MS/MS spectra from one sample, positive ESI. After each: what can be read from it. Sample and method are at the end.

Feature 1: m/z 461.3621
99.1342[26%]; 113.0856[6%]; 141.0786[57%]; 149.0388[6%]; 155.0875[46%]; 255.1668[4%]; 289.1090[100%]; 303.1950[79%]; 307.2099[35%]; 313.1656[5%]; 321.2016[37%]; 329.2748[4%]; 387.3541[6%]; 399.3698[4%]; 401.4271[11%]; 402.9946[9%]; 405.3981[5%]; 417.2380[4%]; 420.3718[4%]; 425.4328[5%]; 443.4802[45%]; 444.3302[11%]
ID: The ion is C29H49O4+. This scan alone may not settle the call. Some main peaks are unassigned, so the spectrum may be mixed. Retention time: 84.4 min.

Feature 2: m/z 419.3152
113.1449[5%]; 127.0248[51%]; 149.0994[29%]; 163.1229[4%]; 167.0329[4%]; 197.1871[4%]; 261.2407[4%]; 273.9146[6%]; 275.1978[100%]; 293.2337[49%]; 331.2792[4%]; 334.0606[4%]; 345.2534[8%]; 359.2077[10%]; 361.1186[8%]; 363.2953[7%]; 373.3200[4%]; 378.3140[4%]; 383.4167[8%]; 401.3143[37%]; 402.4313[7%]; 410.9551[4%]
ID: Ion formula probably C26H43O4+. This scan alone may not settle the call. Some main peaks are unassigned, so the spectrum may be mixed. Retention time: 84.6 min.

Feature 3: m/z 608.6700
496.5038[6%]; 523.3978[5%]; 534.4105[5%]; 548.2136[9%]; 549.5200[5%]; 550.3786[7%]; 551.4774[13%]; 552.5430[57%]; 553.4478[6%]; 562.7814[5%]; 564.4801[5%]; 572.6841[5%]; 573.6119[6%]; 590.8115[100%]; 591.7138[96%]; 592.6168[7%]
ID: Reads as inorganic or metal-containing ion. This scan alone may not settle the call. Estimated probability 0.78. Retention time: 84.6 min.

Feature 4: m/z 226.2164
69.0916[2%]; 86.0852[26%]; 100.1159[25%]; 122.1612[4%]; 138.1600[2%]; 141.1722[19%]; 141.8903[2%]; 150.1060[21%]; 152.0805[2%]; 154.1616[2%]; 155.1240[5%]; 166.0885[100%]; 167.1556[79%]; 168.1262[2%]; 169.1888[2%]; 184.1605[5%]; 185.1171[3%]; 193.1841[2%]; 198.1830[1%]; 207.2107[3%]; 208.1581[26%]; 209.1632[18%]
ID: Ion formula probably C14H28NO+. This scan alone may not settle the call. Some main peaks are unassigned, so the spectrum may be mixed. Retention time: 84.6 min.

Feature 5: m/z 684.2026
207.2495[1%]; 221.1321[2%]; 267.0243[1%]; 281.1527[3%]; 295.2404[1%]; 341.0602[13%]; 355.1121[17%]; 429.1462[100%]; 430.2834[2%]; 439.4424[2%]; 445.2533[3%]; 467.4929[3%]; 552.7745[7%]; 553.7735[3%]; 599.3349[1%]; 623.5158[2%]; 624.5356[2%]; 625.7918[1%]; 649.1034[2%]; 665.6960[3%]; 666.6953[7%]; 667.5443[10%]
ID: Reads as siloxane background ion. This scan alone may not settle the call. Estimated probability 0.93. Retention time: 84.7 min.

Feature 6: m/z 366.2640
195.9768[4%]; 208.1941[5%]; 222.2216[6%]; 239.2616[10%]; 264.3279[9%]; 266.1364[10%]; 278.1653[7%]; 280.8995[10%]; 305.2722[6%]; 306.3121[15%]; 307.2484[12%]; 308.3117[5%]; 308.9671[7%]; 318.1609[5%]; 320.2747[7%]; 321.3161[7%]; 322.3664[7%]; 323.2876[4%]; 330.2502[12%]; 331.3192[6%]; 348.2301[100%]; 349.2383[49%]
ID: Ion formula probably C21H36NO4+. This scan alone may not settle the call. Estimated probability 0.79. Retention time: 84.8 min.
Peak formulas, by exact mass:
- 349.2383 = C21H33O4+ (loss of NH3)
- 266.1364 = C14H20NO4+
- 222.2216 = C15H28N+

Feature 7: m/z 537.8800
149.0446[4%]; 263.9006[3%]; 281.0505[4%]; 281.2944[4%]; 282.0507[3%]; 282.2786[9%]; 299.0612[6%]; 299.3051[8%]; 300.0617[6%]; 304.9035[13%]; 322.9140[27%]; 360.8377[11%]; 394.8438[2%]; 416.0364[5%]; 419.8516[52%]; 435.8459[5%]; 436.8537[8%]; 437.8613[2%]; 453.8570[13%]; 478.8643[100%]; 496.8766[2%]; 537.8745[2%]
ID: Reads as inorganic or metal-containing ion. Estimated probability 0.80. Retention time: 84.9 min.

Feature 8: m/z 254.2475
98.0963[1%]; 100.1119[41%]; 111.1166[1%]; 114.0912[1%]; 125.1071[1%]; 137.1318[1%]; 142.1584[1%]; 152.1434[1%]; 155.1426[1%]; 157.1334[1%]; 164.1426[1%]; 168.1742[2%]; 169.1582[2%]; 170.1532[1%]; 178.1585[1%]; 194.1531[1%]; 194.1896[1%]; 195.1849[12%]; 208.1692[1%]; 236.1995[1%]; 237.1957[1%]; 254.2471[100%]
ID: C16H32NO+; most likely C16H31NO as [M+H]+. No structure assigned. Estimated probability 0.75. Retention time: 85.0 min.
Peak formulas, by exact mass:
- 254.2471 = C16H32NO+ (precursor)
- 168.1742 = C11H22N+ (loss of C5H10O)
- 100.1119 = C6H14N+

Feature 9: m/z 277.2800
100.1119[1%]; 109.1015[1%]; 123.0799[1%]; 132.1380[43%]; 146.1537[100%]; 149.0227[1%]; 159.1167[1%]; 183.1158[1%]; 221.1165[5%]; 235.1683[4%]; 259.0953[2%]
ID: No annotation. Retention time: 85.1 min.

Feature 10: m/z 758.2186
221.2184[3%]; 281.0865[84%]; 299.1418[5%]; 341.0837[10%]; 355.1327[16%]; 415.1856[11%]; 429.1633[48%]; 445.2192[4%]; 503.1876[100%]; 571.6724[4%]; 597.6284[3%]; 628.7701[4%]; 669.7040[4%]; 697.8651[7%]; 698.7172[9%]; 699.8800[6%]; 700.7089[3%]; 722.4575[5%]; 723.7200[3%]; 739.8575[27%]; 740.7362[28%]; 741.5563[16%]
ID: Reads as siloxane background ion. This scan alone may not settle the call. Estimated probability 0.93. Retention time: 85.1 min.

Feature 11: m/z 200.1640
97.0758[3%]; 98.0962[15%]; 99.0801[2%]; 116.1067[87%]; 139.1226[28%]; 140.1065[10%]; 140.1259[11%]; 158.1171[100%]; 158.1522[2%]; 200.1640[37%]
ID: C11H22NO2+; most likely C11H21NO2 as [M+H]+. No structure assigned. Estimated probability 0.74. Retention time: 85.2 min.
Peak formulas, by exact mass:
- 200.1640 = C11H22NO2+ (precursor)
- 158.1171 = C8H16NO2+ (loss of C3H6)
- 140.1065 = C8H14NO+ (loss of C3H8O)
- 116.1067 = C6H14NO+ (loss of C5H8O)
- 98.0962 = C6H12N+

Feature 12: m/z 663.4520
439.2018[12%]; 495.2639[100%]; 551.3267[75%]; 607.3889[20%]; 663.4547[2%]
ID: Likely Tris(2,4-di-tert-butylphenyl)phosphate, CC(C)(C)c1ccc(OP(=O)(Oc2ccc(C(C)(C)C)cc2C(C)(C)C)Oc2ccc(C(C)(C)C)cc2C(C)(C)C)c(C(C)(C)C)c1 or a close isomer (C42H63O4P, [M+H]+). Class: Organic phosphoric acids and derivatives. Estimated probability 0.75. Retention time: 85.2 min.
Structure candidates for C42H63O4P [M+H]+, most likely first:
- 49% Tris(2,4-di-tert-butylphenyl)phosphate, CC(C)(C)c1ccc(OP(=O)(Oc2ccc(C(C)(C)C)cc2C(C)(C)C)Oc2ccc(C(C)(C)C)cc2C(C)(C)C)c(C(C)(C)C)c1
- 4% tris(3,5-ditert-butylphenyl) phosphate, CC(C)(C)c1cc(OP(=O)(Oc2cc(C(C)(C)C)cc(C(C)(C)C)c2)Oc2cc(C(C)(C)C)cc(C(C)(C)C)c2)cc(C(C)(C)C)c1
- 47% something else
Peak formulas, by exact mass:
- 663.4547 = C42H64O4P+ (precursor)
- 607.3889 = C38H56O4P+ (loss of C4H8)
- 551.3267 = C34H48O4P+
- 495.2639 = C30H40O4P+
- 439.2018 = C26H32O4P+

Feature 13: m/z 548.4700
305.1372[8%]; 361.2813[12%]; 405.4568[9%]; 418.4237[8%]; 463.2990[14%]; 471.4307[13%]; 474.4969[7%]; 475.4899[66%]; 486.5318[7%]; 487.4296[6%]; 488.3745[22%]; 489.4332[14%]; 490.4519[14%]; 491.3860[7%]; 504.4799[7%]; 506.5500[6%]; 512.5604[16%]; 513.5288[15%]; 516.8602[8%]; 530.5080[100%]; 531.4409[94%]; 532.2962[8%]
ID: Ion formula probably C34H62NO4+. This scan alone may not settle the call. Retention time: 85.2 min.

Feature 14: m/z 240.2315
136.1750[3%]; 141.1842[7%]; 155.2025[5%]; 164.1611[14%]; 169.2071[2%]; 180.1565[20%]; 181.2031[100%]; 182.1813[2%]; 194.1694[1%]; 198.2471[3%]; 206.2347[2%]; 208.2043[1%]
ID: The ion is C15H30NO+. This scan alone may not settle the call. Some main peaks are unassigned, so the spectrum may be mixed. Retention time: 85.3 min.

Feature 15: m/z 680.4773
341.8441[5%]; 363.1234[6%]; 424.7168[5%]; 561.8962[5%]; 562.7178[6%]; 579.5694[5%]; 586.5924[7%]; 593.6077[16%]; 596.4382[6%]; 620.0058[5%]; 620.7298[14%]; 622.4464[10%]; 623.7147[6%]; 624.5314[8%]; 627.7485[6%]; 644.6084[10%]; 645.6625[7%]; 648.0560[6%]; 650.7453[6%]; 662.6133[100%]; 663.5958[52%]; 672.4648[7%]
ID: Ion formula probably C42H67NO4P+. Another ion of the same compound would help confirm this. Some main peaks are unassigned, so the spectrum may be mixed. Retention time: 85.4 min.

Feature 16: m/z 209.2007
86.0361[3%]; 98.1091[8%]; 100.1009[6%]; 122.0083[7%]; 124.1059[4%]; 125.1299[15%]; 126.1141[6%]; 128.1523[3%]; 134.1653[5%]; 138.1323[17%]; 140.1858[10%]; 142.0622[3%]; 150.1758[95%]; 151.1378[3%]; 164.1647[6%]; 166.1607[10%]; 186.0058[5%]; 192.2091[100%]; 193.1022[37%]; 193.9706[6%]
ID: The ion is C13H25N2+. This scan alone may not settle the call. Retention time: 85.4 min.

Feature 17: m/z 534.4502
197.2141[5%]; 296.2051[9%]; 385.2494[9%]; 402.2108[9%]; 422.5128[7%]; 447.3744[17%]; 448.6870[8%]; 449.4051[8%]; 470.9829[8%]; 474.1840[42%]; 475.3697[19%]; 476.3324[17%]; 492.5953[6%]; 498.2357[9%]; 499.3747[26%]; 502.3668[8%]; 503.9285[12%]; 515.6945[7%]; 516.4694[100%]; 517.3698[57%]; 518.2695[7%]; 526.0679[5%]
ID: Ion formula probably C33H60NO4+. This scan alone may not settle the call. Retention time: 85.5 min.

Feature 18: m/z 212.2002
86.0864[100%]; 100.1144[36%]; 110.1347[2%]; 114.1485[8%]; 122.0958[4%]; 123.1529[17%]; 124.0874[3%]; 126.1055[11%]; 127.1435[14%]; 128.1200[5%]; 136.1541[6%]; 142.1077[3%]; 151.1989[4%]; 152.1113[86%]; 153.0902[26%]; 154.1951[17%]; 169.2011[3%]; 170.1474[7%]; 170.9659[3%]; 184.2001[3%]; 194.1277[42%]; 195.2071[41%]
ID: Ion formula probably C13H26NO+. This scan alone may not settle the call. Some main peaks are unassigned, so the spectrum may be mixed. Retention time: 85.5 min.

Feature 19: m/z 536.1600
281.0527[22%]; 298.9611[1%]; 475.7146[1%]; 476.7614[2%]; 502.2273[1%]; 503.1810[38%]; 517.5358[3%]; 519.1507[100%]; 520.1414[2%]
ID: Reads as siloxane background ion. This scan alone may not settle the call. Estimated probability 0.93. Retention time: 85.5 min.

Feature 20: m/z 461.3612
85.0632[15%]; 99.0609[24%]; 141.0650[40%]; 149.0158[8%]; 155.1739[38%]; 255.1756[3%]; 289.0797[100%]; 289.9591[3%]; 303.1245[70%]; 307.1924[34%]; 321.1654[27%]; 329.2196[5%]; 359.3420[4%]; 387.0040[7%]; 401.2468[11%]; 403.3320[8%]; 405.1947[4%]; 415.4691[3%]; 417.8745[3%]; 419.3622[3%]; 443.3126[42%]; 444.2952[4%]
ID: The ion is C29H49O4+. This scan alone may not settle the call. Some main peaks are unassigned, so the spectrum may be mixed. Retention time: 85.5 min.

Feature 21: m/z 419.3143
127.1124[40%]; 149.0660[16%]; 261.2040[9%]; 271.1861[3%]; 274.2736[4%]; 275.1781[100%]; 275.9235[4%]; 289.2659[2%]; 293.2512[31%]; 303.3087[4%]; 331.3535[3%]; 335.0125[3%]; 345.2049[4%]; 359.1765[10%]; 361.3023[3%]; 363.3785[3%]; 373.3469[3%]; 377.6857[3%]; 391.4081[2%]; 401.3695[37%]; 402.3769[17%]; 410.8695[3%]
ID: Ion formula probably C26H43O4+. This scan alone may not settle the call. Some main peaks are unassigned, so the spectrum may be mixed. Retention time: 85.7 min.

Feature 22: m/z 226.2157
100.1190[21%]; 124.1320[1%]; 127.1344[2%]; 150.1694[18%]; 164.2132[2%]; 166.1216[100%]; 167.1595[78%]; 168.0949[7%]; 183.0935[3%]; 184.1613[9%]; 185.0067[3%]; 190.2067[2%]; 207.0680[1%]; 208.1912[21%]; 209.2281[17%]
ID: Ion formula probably C14H28NO+. This scan alone may not settle the call. Some main peaks are unassigned, so the spectrum may be mixed. Retention time: 85.7 min.

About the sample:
Source: Homo sapiens
MS platform: LTQ Orbitrap Velos
Treatment: icMERS-CoV infection
Method: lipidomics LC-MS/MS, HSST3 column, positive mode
Time: 36 h
Material: primary lung fibroblasts
Study: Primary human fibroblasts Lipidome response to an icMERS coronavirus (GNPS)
